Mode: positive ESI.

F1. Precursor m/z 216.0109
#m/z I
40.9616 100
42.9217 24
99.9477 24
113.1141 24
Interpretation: Reads as inorganic or metal-containing ion. (p = 0.65). It comes off at 62 s. Collision energy 20.

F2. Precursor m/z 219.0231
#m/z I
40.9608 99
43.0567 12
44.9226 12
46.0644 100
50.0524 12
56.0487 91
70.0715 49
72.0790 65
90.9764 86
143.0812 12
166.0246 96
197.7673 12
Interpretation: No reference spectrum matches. No confident formula. It comes off at 63 s. Collision energy 20.

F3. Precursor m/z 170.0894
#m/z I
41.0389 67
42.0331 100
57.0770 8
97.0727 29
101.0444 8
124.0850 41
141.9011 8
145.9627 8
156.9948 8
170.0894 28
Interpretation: The ion is C7H12N3O2+. This scan alone may not settle the call. (p = 0.92). It comes off at 64 s. Collision energy 20.
Assigned peaks: 41.0389 = C3H5+ | 42.0331 = C2H4N+ | 124.0850 = C6H10N3+ (CH2O2 lost)

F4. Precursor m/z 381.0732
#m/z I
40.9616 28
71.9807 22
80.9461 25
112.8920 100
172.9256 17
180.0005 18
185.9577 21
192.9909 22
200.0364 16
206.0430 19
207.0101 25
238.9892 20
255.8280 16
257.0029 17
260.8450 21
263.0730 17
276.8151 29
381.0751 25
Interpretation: Reads as inorganic or metal-containing ion. (p = 0.65) The spectrum may be mixed. It comes off at 64 s. Collision energy 20.

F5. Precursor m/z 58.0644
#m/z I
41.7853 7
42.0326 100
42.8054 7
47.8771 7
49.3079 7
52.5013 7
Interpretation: The ion is C3H8N+. This scan alone may not settle the call. (p = 0.90). It comes off at 65 s. Collision energy 20.
Candidates for C3H7N [M+H]+, with the chance of each: Allylamine, C=CCN (0.28) | Propyleneimine, CC1CN1 (0.13) | Azetidine, C1CNC1 (0.09) | not listed (0.50)
Assigned peaks: 42.0326 = C2H4N+ (CH4 lost)

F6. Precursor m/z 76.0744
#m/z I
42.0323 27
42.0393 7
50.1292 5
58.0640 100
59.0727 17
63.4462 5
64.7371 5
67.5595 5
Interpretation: Tentatively Trimethylamine N-oxide, C[N+](C)(C)[O-] or a related isomer (C3H9NO, [M+H]+). Likely class: Organonitrogen compounds. (p = 0.64). It comes off at 65 s. Collision energy 20.
Candidates, with the chance of each: Trimethylamine N-oxide, C[N+](C)(C)[O-] as [M+H]+ (0.17) | 1-Amino-2-propanol, CC(O)CN as [M+H]+ (0.03) | Hydroxytrimethylaminium, C[N+](C)(C)O as [M]+ (0.03) | not listed (0.77)
Assigned peaks: 42.0323 = C2H4N+ (CH6O lost) | 58.0640 = C3H8N+ (H2O lost)

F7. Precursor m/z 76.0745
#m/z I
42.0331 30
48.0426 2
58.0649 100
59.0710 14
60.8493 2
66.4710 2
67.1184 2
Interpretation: Tentatively Trimethylamine N-oxide, C[N+](C)(C)[O-] or a related isomer (C3H9NO, [M+H]+). Likely class: Organonitrogen compounds. (p = 0.64). It comes off at 66 s. Collision energy 20.
Candidates, with the chance of each: Trimethylamine N-oxide, C[N+](C)(C)[O-] as [M+H]+ (0.17) | 1-Amino-2-propanol, CC(O)CN as [M+H]+ (0.03) | Hydroxytrimethylaminium, C[N+](C)(C)O as [M]+ (0.03) | not listed (0.77)
Assigned peaks: 42.0331 = C2H4N+ (CH6O lost) | 58.0649 = C3H8N+ (H2O lost)

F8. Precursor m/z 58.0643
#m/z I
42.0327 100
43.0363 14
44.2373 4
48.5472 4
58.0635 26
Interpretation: The ion is C3H8N+. This scan alone may not settle the call. (p = 0.90). It comes off at 66 s. Collision energy 20.
Candidates for C3H7N [M+H]+, with the chance of each: Allylamine, C=CCN (0.28) | Propyleneimine, CC1CN1 (0.13) | Azetidine, C1CNC1 (0.09) | not listed (0.50)
Assigned peaks: 42.0327 = C2H4N+ (CH4 lost) | 58.0635 = C3H8N+ (precursor)

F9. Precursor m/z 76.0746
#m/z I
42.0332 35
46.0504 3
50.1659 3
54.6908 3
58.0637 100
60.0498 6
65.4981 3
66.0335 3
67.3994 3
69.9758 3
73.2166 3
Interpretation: [M+H]+ of C3H9NO; probably Trimethylamine N-oxide, C[N+](C)(C)[O-] or a near isomer. Likely class: Organonitrogen compounds. (p = 0.77). It comes off at 66 s. Collision energy 20.
Candidates for C3H9NO [M+H]+, with the chance of each: Trimethylamine N-oxide, C[N+](C)(C)[O-] (0.33) | 1-Amino-2-propanol, CC(O)CN (0.04) | not listed (0.63)
Assigned peaks: 42.0332 = C2H4N+ (CH6O lost) | 58.0637 = C3H8N+ (H2O lost)

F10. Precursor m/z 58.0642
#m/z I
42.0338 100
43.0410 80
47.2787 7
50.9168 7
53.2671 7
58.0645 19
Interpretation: Best ion formula, uncertain: C3H8N+. This scan alone may not settle the call. (p = 0.79). It comes off at 66 s. Collision energy 20.
Candidates, with the chance of each: Allylamine, C=CCN as [M+H]+ (0.09) | 1-Amino-2-propanol, CC(O)CN as [M+H-H2O]+ (0.06) | Propyleneimine, CC1CN1 as [M+H]+ (0.06) | Azetidine, C1CNC1 as [M+H]+ (0.04) | Cyclopropylamine, NC1CC1 as [M+H]+ (0.03) | not listed (0.72)
Assigned peaks: 42.0338 = C2H4N+ (CH4 lost) | 58.0645 = C3H8N+ (precursor)

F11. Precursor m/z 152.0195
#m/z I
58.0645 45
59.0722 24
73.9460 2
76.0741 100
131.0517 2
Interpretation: Best ion formula, uncertain: C4H7KN3O+. This ion alone may not settle the call. Much of the strong signal is not assigned to this ion. It comes off at 67 s. Collision energy 20.

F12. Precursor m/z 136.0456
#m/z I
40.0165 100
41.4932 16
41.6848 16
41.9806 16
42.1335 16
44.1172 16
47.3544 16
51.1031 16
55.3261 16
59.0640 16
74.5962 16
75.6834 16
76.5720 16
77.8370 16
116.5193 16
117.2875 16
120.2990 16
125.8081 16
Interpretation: The ion is C4H7N3NaO+. This ion alone may not settle the call. Much of the strong signal is not assigned to this ion. It comes off at 67 s. Collision energy 20.

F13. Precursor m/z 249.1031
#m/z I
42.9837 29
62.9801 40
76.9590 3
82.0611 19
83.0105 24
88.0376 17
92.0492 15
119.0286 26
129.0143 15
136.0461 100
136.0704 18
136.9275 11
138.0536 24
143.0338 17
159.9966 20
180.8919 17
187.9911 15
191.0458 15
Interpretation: Tentatively Creatinine, CN1CC(=O)NC1=N (C4H7N3O, [2M+Na]+). This ion alone may not settle the call. (p = 0.65). It comes off at 67 s. Collision energy 20.
Assigned peaks: 82.0611 = C3H9NNa+

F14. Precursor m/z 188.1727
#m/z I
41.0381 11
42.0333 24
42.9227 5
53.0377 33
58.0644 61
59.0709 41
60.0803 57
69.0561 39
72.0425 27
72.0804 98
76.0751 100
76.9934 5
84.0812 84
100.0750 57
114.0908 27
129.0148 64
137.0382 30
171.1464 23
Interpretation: Best ion formula, uncertain: C9H22N3O+. (p = 0.76). It comes off at 68 s. Collision energy 20.
Candidates for C9H21N3O [M+H]+, with the chance of each: N1-Acetylspermidine, CC(=O)NCCCNCCCCN (0.19) | N8-Acetylspermidine, CC(=O)NCCCCNCCCN (0.05) | not listed (0.76)
Assigned peaks: 41.0381 = C3H5+ | 42.0333 = C2H4N+ | 53.0377 = C4H5+ | 58.0644 = C3H8N+ | 60.0803 = C3H10N+ | 72.0425 = C3H6NO+ | 72.0804 = C4H10N+ | 76.0751 = C3H10NO+ | 84.0812 = C5H10N+ | 100.0750 = C5H10NO+ (C4H12N2 lost) | 114.0908 = C6H12NO+ (C3H10N2 lost) | 171.1464 = C9H19N2O+ (NH3 lost)

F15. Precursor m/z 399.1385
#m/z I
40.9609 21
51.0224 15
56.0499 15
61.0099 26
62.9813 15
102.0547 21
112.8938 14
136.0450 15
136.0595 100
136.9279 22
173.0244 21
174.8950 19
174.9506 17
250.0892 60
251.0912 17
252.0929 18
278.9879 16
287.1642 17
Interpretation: Best ion formula, uncertain: C15H23N6O5S+. This scan alone may not settle the call. (p = 0.88). It comes off at 69 s. Collision energy 20.
Assigned peaks: 51.0224 = C4H3+ | 56.0499 = C3H6N+ | 61.0099 = C2H5S+ | 102.0547 = C4H8NO2+

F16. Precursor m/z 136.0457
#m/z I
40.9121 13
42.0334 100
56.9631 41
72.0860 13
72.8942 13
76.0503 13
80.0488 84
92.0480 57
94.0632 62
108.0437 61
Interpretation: The ion is C4H7N3NaO+. This ion alone may not settle the call. Much of the strong signal is not assigned to this ion. It comes off at 70 s. Collision energy 20.

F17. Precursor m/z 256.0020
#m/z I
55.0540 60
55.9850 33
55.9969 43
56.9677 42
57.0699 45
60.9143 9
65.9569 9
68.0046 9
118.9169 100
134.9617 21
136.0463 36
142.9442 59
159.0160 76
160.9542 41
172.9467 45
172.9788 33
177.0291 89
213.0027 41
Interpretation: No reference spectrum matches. No confident formula. By mass alone: 55.0540 C4H7+. It comes off at 70 s. Collision energy 20.

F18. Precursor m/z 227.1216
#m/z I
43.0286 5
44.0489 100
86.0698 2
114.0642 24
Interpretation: Best ion formula, uncertain: C8H15N6O2+. (p = 0.86). It comes off at 71 s. Collision energy 20.
Candidates for C4H7N3O [2M+H]+, with the chance of each: Creatinine, CN1CC(=O)NC1=N (0.30) | not listed (0.70)
Assigned peaks: 44.0489 = C2H6N+

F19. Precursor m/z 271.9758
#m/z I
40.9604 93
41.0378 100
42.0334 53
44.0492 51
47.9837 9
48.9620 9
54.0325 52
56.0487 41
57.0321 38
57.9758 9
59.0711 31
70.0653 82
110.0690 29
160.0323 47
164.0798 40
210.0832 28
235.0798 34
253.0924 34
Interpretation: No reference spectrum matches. No confident formula. By mass alone: 70.0653 C4H8N+, 57.0321 C3H5O+, 56.0487 C3H6N+, 54.0325 C3H4N+, 44.0492 C2H6N+, 42.0334 C2H4N+, 41.0378 C3H5+. Commonly read as 70.0653 (proline immonium), though other structures fit. It comes off at 71 s. Collision energy 20.

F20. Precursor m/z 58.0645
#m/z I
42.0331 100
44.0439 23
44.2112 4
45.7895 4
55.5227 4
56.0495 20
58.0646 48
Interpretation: The ion is C3H8N+. (p = 0.92). It comes off at 72 s. Collision energy 20.
Candidates for C3H7N [M+H]+, with the chance of each: Allylamine, C=CCN (0.30) | Propyleneimine, CC1CN1 (0.16) | Azetidine, C1CNC1 (0.12) | not listed (0.42)
Assigned peaks: 42.0331 = C2H4N+ (CH4 lost) | 58.0646 = C3H8N+ (precursor)

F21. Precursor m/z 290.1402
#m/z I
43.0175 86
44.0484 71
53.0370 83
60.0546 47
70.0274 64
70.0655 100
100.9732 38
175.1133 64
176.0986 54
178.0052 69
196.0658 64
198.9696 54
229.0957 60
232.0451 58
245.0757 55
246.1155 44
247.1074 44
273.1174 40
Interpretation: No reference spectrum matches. No confident formula. By mass alone: 70.0655 C4H8N+, 70.0274 C3H4NO+, 44.0484 C2H6N+, 43.0175 C2H3O+. Commonly read as 70.0655 (proline immonium), though other structures fit. It comes off at 73 s. Collision energy 20.

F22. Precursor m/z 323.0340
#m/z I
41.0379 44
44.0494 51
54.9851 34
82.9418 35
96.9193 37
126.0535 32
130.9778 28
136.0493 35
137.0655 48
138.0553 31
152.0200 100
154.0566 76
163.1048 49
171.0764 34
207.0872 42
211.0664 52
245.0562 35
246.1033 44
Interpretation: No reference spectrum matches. No confident formula. By mass alone: 44.0494 C2H6N+, 41.0379 C3H5+. It comes off at 73 s. Collision energy 20.

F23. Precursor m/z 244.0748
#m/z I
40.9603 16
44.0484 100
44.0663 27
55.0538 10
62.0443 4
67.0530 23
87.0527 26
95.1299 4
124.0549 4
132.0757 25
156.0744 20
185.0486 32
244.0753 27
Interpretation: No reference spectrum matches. No confident formula. By mass alone: 55.0538 C4H7+, 44.0484 C2H6N+. It comes off at 73 s. Collision energy 20.

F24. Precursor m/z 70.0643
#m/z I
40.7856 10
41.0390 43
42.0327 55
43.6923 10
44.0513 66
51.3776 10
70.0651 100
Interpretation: The ion is C4H8N+. This scan alone may not settle the call. It comes off at 74 s. Collision energy 20.

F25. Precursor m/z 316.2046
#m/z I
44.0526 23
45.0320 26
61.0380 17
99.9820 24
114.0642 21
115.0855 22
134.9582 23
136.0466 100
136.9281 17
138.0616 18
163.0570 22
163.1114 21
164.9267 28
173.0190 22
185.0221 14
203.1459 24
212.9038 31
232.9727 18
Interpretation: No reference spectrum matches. No confident formula. By mass alone: 115.0855 C5H11N2O+, 45.0320 C2H5O+. The spectrum may be mixed. It comes off at 74 s. Collision energy 20.

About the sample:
Source: Homo sapiens
Acquired on: Bruker TIMS tof MS
Material: urine
Extract: untreated raw urine
This injection: sample source: Urine; factor: Metabolite peak Area
Title: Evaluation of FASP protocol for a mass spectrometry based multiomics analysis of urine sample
